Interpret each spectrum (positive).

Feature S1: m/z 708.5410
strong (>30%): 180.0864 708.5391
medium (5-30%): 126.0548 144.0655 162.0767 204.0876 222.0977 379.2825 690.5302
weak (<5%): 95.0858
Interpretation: [M+H]+ of C41H73NO8; best candidate, uncertain: Bacteriohopanetetrol carbapseudopentose ether, CC(CCC(O)C(O)C(O)COC1C(N)C(O)C(O)C1(O)CO)C1CCC2(C)C1CCC1(C)C2CCC2C3(C)CCCC(C)(C)C3CCC21C. Confidence 0.66. It comes off at 15.0 min.
Peaks: 708.5391 = C41H74NO8+ (precursor) | 690.5302 = C41H72NO7+ | 379.2825 = C23H39O4+ | 222.0977 = C8H16NO6+ | 180.0864 = C6H14NO5+ | 144.0655 = C6H10NO3+ | 126.0548 = C6H8NO2+ | 95.0858 = C7H11+
Candidates for C41H73NO8 [M+H]+, with the chance of each: Bacteriohopanetetrol carbapseudopentose ether, CC(CCC(O)C(O)C(O)COC1C(N)C(O)C(O)C1(O)CO)C1CCC2(C)C1CCC1(C)C2CCC2C3(C)CCCC(C)(C)C3CCC21C 66% | Bacteriohopanetetrol glucosamine, CC(CCC(O)C(O)C(O)COC1OC(CO)C(O)C(O)C1N)C1CCC2(C)C1CCC1(C)C2CCC2C3(C)CCCC(C)(C)C3CCC21C 4% | something else 30%

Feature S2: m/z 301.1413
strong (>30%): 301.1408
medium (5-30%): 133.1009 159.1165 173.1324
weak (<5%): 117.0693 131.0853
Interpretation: C16H22NaO4+; most likely C16H22O4 as [M+Na]+. No structure assigned. Confidence 0.74. It comes off at 12.9 min.
Peaks: 301.1408 = C16H22NaO4+ (precursor) | 173.1324 = C13H17+ | 159.1165 = C12H15+ | 133.1009 = C10H13+ | 131.0853 = C10H11+ | 117.0693 = C9H9+
Candidates for C16H22O4 [M+Na]+, with the chance of each: (3-acetyloxy-1-adamantyl) 2-methylprop-2-enoate, C=C(C)C(=O)OC12CC3CC(CC(OC(C)=O)(C3)C1)C2 11% | C=C(C)C(=O)OC1CCC2C3CC(CC3OC(C)=O)C12 4% | something else 85%

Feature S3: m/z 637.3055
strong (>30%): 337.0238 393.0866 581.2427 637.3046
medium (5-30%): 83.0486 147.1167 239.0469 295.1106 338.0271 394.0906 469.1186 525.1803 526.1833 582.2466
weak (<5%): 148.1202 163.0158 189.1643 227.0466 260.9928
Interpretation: Ion formula probably C33H51O8P2+. Confidence 0.58. It comes off at 15.6 min.
Peaks: 637.3046 = C33H51O8P2+ (precursor) | 581.2427 = C29H43O8P2+ | 525.1803 = C25H35O8P2+ | 469.1186 = C21H27O8P2+ | 393.0866 = C15H23O8P2+ | 295.1106 = C22H15O+ | 239.0469 = C11H12O4P+ | 189.1643 = C14H21+ | 163.0158 = C5H8O4P+ | 147.1167 = C11H15+ | 83.0486 = C5H7O+
Candidates for C33H50O8P2 [M+H]+, with the chance of each: CC(C)(C)c1ccc(OP2(=O)OCC3(CO2)COP(=O)(Oc2ccc(C(C)(C)C)cc2C(C)(C)C)OC3)c(C(C)(C)C)c1 47% | something else 53%

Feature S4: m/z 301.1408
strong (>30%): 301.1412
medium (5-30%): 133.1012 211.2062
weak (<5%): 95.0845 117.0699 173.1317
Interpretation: Ion formula probably C16H22NaO4+. Confidence 0.83. It comes off at 13.1 min.
Peaks: 301.1412 = C16H22NaO4+ (precursor) | 173.1317 = C13H17+ | 133.1012 = C10H13+ | 117.0699 = C9H9+ | 95.0845 = C7H11+
Candidates for C16H22O4 [M+Na]+, with the chance of each: O=C(O)C1C2CCCCC2=C2CCCCC2C1C(=O)O 14% | CC(C)(Cc1cccc(CC(C)(C)C(=O)O)c1)C(=O)O 6% | something else 80%

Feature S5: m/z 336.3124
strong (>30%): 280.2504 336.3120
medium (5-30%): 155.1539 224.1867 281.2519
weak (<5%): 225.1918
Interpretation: [M+H]+ of C19H37N5; best candidate, uncertain: 2-N,2-N,4-N,4-N-tetrabutyl-1,3,5-triazine-2,4-diamine, CCCCN(CCCC)c1ncnc(N(CCCC)CCCC)n1. Confidence 0.59. It comes off at 13.4 min.
Peaks: 336.3120 = C19H38N5+ (precursor) | 280.2504 = C15H30N5+ | 224.1867 = C11H22N5+ | 155.1539 = C9H19N2+
Candidates for C19H37N5 [M+H]+, with the chance of each: 2-N,2-N,4-N,4-N-tetrabutyl-1,3,5-triazine-2,4-diamine, CCCCN(CCCC)c1ncnc(N(CCCC)CCCC)n1 59% | CC(C)CN(CC(C)C)c1ncnc(N(CC(C)C)CC(C)C)n1 (in silico) 3% | something else 38%

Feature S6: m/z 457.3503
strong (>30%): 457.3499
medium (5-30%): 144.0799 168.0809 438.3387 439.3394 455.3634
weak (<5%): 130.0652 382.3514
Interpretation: Precursor loses H2O to 439.3394. Low-mass fragments fit 144.0799 C10H10N+, 130.0652 C9H8N+. It comes off at 14.6 min.

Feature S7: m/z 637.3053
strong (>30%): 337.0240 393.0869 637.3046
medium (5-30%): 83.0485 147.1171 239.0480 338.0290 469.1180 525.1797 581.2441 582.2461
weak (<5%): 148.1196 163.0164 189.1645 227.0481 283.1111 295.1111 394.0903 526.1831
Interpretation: Ion formula probably C33H51O8P2+. Confidence 0.58. It comes off at 15.6 min.
Peaks: 637.3046 = C33H51O8P2+ (precursor) | 581.2441 = C29H43O8P2+ | 525.1797 = C25H35O8P2+ | 469.1180 = C21H27O8P2+ | 393.0869 = C15H23O8P2+ | 295.1111 = C22H15O+ | 147.1171 = C11H15+ | 83.0485 = C5H7O+
Candidates for C33H50O8P2 [M+H]+, with the chance of each: CC(C)(C)c1ccc(OP2(=O)OCC3(CO2)COP(=O)(Oc2ccc(C(C)(C)C)cc2C(C)(C)C)OC3)c(C(C)(C)C)c1 47% | something else 53%

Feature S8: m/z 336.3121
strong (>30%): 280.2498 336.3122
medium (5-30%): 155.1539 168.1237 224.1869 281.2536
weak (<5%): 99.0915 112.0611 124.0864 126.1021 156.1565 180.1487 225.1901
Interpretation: [M+H]+ of C19H37N5; best candidate, uncertain: 2-N,2-N,4-N,4-N-tetrabutyl-1,3,5-triazine-2,4-diamine, CCCCN(CCCC)c1ncnc(N(CCCC)CCCC)n1. Confidence 0.60. It comes off at 13.4 min.
Peaks: 336.3122 = C19H38N5+ (precursor) | 280.2498 = C15H30N5+ | 224.1869 = C11H22N5+ | 180.1487 = C10H18N3+ | 168.1237 = C7H14N5+ | 155.1539 = C9H19N2+ | 126.1021 = C6H12N3+ | 99.0915 = C5H11N2+
Candidates for C19H37N5 [M+H]+, with the chance of each: 2-N,2-N,4-N,4-N-tetrabutyl-1,3,5-triazine-2,4-diamine, CCCCN(CCCC)c1ncnc(N(CCCC)CCCC)n1 60% | CC(C)CN(CC(C)C)c1ncnc(N(CC(C)C)CC(C)C)n1 (in silico) 3% | something else 37%

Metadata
Organism: Burkholderia cenocepacia
Instrument: impact II
Sample metadata: method: positive mode, impact II; strain: J2315; genotype: wild type; medium: synthetic CF sputum medium (SCFM2)
Project: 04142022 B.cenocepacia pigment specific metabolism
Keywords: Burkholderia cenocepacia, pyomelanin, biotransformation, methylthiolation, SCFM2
